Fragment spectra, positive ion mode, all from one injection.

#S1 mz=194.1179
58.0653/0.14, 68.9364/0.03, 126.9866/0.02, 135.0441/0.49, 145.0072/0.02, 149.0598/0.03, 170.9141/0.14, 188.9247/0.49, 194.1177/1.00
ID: Tentatively (4-carboxyphenyl)methyl-trimethylazanium, C[N+](C)(C)Cc1ccc(C(=O)O)cc1 (C11H16NO2, [M]+). Class: Benzene and substituted derivatives. It comes off at 704 s.
Assigned peaks: 58.0653 C3H8N+ | 135.0441 C8H7O2+ (C3H9N lost) | 149.0598 C9H9O2+ (C2H7N lost) | 194.1177 C11H16NO2+ precursor
Structure candidates for C11H16NO2 [M]+, most likely first: (4-carboxyphenyl)methyl-trimethylazanium, C[N+](C)(C)Cc1ccc(C(=O)O)cc1, p=0.68 | (3-carboxyphenyl)methyl-trimethylazanium, C[N+](C)(C)Cc1cccc(C(=O)O)c1, p=0.03 | not listed, p=0.29

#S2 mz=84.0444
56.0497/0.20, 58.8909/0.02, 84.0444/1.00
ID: Ion C4H6NO+, likely [M+H]+ of C4H5NO; structure open. It comes off at 706 s.
Assigned peaks: 56.0497 C3H6N+ (CO lost) | 84.0444 C4H6NO+ precursor

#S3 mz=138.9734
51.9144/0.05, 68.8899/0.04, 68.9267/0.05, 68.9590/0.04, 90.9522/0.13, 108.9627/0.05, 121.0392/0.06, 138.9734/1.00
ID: Reads as inorganic or metal-containing ion. It comes off at 729 s.

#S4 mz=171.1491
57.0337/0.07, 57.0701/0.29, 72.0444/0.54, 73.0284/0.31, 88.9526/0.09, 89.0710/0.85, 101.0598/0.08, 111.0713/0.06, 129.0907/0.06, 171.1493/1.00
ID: Ion C9H19N2O+, likely [M+H]+ of C9H18N2O; structure open. It comes off at 721 s.
Assigned peaks: 57.0337 C3H5O+ | 57.0701 C4H9+ | 72.0444 C3H6NO+ (C6H13N lost) | 89.0710 C3H9N2O+ (C6H10 lost) | 171.1493 C9H19N2O+ precursor
Structure candidates for C9H18N2O [M+H]+, most likely first: 3-Cyclohexyl-1,1-dimethylurea, CN(C)C(=O)NC1CCCCC1, p=0.14 | not listed, p=0.86

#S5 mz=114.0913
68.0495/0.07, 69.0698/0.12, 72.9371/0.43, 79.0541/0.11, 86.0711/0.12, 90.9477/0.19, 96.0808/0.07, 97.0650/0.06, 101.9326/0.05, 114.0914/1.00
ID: Ion formula C6H12NO+; adduct and structure open. It comes off at 708 s.

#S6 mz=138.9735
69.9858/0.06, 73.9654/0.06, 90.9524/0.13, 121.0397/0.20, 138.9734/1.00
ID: Reads as inorganic or metal-containing ion. It comes off at 700 s.

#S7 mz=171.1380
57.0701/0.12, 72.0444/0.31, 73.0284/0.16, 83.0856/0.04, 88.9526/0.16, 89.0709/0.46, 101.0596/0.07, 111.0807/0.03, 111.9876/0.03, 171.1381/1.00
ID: Ion C10H19O2+, likely [M+H]+ of C10H18O2; structure open. It comes off at 704 s.

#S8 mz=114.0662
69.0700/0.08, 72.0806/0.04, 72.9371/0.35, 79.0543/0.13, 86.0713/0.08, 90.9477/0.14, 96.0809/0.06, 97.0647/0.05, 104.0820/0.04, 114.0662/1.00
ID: Ion formula C4H8N3O+; adduct and structure open. It comes off at 711 s.

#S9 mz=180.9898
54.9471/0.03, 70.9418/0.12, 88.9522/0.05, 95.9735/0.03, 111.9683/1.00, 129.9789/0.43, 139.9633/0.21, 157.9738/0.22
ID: Reads as inorganic or metal-containing ion. It comes off at 707 s.

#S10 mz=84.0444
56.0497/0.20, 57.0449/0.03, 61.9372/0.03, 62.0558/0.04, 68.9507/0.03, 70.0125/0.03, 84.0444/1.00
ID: Ion C4H6NO+, likely [M+H]+ of C4H5NO; structure open. It comes off at 735 s.
Assigned peaks: 56.0497 C3H6N+ (CO lost) | 84.0444 C4H6NO+ precursor
Structure candidates for C4H5NO [M+H]+, most likely first: allyl isocyanate, C=CCN=C=O, p=0.12 | not listed, p=0.88

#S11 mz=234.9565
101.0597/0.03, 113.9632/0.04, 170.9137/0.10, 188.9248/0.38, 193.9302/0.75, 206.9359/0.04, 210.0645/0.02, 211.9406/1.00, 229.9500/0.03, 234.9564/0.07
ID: Reads as inorganic or metal-containing ion. It comes off at 731 s.

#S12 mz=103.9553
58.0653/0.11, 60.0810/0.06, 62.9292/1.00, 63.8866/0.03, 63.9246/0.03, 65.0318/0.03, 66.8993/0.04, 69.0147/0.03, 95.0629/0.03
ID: No formula scored well. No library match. It comes off at 725 s.

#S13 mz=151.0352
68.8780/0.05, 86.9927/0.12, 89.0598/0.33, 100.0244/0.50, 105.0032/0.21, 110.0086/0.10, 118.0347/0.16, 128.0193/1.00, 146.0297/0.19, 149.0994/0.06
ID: Probably not a sample metabolite as such: magnesium adduct ion, MgC5H7N2O2+. It comes off at 702 s.

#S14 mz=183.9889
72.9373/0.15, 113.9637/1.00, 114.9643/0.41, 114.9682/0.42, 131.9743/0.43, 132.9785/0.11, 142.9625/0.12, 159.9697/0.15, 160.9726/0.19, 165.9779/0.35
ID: Reads as inorganic or metal-containing ion. It comes off at 720 s.

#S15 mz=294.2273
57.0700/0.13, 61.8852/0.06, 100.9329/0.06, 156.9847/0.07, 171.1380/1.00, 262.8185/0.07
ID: Small ions: 57.0700 C4H9+. No formula scored well. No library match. It comes off at 728 s.

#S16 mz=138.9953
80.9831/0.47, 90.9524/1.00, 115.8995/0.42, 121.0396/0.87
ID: Reads as inorganic or metal-containing ion. It comes off at 723 s.

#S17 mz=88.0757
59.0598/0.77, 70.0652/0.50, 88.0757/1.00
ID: Ion formula C4H10NO+; adduct and structure open. This scan alone may not settle the call. It comes off at 718 s.

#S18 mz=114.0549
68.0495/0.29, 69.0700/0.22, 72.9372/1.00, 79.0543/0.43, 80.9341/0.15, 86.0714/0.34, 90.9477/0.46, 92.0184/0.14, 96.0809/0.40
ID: Best ion formula, uncertain: C5H8NO2+. It comes off at 720 s.

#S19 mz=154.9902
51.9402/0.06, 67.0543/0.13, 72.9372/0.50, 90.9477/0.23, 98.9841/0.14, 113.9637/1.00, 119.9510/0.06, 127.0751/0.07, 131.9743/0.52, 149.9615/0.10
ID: Reads as inorganic or metal-containing ion. It comes off at 701 s.

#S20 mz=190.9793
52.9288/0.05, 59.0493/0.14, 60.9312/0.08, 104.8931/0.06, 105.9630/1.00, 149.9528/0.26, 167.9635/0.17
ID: Reads as inorganic or metal-containing ion. It comes off at 702 s.

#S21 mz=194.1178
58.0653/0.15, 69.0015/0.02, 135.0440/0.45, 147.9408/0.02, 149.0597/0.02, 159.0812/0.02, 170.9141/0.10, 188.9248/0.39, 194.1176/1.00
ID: Tentatively (4-carboxyphenyl)methyl-trimethylazanium, C[N+](C)(C)Cc1ccc(C(=O)O)cc1 (C11H16NO2, [M]+). Class: Benzene and substituted derivatives. It comes off at 733 s.
Assigned peaks: 58.0653 C3H8N+ | 135.0440 C8H7O2+ (C3H9N lost) | 149.0597 C9H9O2+ (C2H7N lost) | 159.0812 C11H11O+ (H2O + NH3 lost) | 194.1176 C11H16NO2+ precursor
Structure candidates for C11H16NO2 [M]+, most likely first: (4-carboxyphenyl)methyl-trimethylazanium, C[N+](C)(C)Cc1ccc(C(=O)O)cc1, p=0.68 | (3-carboxyphenyl)methyl-trimethylazanium, C[N+](C)(C)Cc1cccc(C(=O)O)c1, p=0.03 | not listed, p=0.29

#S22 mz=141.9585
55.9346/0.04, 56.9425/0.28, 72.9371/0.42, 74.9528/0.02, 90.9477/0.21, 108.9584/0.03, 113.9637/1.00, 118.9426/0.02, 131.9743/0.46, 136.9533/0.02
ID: Reads as inorganic or metal-containing ion. It comes off at 745 s.

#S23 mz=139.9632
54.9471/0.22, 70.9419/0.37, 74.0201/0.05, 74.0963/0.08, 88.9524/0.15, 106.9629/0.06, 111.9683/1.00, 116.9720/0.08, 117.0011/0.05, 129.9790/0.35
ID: Reads as inorganic or metal-containing ion. It comes off at 702 s.

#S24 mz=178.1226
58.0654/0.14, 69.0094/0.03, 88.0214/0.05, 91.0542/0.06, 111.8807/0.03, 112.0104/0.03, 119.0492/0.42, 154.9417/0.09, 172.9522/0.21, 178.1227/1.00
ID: Best ion formula, uncertain: C11H16NO+. It comes off at 699 s.
Assigned peaks: 58.0654 C3H8N+ | 91.0542 C7H7+ (C4H9NO lost) | 119.0492 C8H7O+ (C3H9N lost) | 178.1227 C11H16NO+ precursor
Structure candidates for C11H16NO [M]+, most likely first: trimethyl(phenacyl)azanium, C[N+](C)(C)CC(=O)c1ccccc1, p=0.10 | (2-formylphenyl)methyl-trimethylazanium, C[N+](C)(C)Cc1ccccc1C=O, p=0.08 | [(E)-2-(4-hydroxyphenyl)ethenyl]-trimethylazanium, C[N+](C)(C)C=Cc1ccc(O)cc1, p=0.08 | trimethyl-(4-methylbenzoyl)azanium, Cc1ccc(C(=O)[N+](C)(C)C)cc1, p=0.04 | not listed, p=0.70

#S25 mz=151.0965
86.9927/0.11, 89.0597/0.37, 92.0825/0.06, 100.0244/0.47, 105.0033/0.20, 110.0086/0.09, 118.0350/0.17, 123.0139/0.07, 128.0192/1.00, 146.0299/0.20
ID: Ion C6H15O4+, likely [M+H]+ of C6H14O4; structure open. Much of the strong signal is not assigned to this ion. It comes off at 701 s.

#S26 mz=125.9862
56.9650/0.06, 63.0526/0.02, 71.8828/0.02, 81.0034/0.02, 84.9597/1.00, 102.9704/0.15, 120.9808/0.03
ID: Probably not a sample metabolite as such: calcium adduct ion, CaC3H4NO2+. It comes off at 716 s.

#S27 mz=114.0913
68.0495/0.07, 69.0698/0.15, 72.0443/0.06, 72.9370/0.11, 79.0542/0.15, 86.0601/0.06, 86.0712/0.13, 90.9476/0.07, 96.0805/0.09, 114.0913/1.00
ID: Ion C6H12NO+, likely [M+H]+ of C6H11NO; structure open. It comes off at 736 s.
Assigned peaks: 68.0495 C4H6N+ (C2H6O lost) | 69.0698 C5H9+ (CH3NO lost) | 72.0443 C3H6NO+ (C3H6 lost) | 79.0542 C6H7+ (H2O + NH3 lost) | 86.0601 C4H8NO+ (C2H4 lost) | 96.0805 C6H10N+ (H2O lost) | 114.0913 C6H12NO+ precursor
Structure candidates, most likely first: Caprolactam, OC1=NCCCCC1 as [M+H]+, p=0.34 | Aminocaproic acid, NCCCCCC(=O)O as [M+H-H2O]+, p=0.04 | not listed, p=0.62

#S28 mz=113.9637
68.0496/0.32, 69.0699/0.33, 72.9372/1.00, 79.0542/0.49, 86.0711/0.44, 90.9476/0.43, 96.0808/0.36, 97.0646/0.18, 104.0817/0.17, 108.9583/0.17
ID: Probably not a sample metabolite as such: iron adduct ion, FeC2H4NO+. It comes off at 721 s.

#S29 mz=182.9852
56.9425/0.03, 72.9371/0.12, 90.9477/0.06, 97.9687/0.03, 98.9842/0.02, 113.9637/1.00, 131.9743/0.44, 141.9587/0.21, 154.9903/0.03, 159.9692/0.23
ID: Reads as inorganic or metal-containing ion. It comes off at 739 s.

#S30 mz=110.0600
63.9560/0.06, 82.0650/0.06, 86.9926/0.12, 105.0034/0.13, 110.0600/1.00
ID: Ion C6H8NO+, likely [M+H]+ of C6H7NO; structure open. It comes off at 699 s.

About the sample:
Organism or sample type: Komagataella phaffii
Instrument: Q Exactive HF
Method: HILIC BEH Amide, positive mode, Q Exactive HF, ddMS2
Study: Komagataella phaffii metabolites BEH Amide 10mM HCOONH4 17min
